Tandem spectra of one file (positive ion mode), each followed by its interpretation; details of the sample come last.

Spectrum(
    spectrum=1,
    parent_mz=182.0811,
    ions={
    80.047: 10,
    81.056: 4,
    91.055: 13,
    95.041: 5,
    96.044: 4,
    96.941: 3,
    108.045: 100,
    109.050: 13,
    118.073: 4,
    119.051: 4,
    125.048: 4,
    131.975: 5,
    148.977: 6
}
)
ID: Likely Tyrosine, NC(Cc1ccc(O)cc1)C(=O)O (C9H11NO3, [M+H]+). This scan alone may not settle the call. It comes off at 0.6 min.
Chance of each structure for C9H11NO3 [M+H]+: Tyrosine, NC(Cc1ccc(O)cc1)C(=O)O (0.81) | not listed (0.19)
Peak formulas, by exact mass: 91.055: C7H7+ benzyl/tropylium | 108.045: C6H6NO+

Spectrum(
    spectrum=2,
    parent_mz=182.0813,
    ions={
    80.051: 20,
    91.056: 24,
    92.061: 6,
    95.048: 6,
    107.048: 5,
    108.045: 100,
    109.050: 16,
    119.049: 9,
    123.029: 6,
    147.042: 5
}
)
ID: Ion C9H12NO3+, likely [M+H]+ of C9H11NO3; structure open. It comes off at 0.6 min.
Peak formulas, by exact mass: 80.051: C5H6N+ | 91.056: C7H7+ | 95.048: C6H7O+ | 107.048: C7H7O+ | 108.045: C6H6NO+ | 119.049: C8H7O+

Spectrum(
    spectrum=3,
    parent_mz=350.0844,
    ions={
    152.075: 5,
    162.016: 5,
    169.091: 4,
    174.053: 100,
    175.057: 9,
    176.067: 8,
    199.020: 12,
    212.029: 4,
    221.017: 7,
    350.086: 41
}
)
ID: [M+Na]+ of C14H17NO8; probably Acetaminophen glucuronide, CC(=O)Nc1ccc(OC2OC(C(=O)O)C(O)C(O)C2O)cc1 or a near isomer. Class: Organooxygen compounds. It comes off at 0.4 min.
Chance of each structure for C14H17NO8 [M+Na]+: Acetaminophen glucuronide, CC(=O)Nc1ccc(OC2OC(C(=O)O)C(O)C(O)C2O)cc1 (0.87) | not listed (0.13)
Peak formulas, by exact mass: 162.016: C6H5NNaO3+ | 174.053: C8H9NNaO2+ | 199.020: C6H8NaO6+ | 350.086: C14H17NNaO8+ precursor

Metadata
Source: Homo sapiens
Instrument: maXis
Material: plasma
Dataset: S aureus infection biomarkers
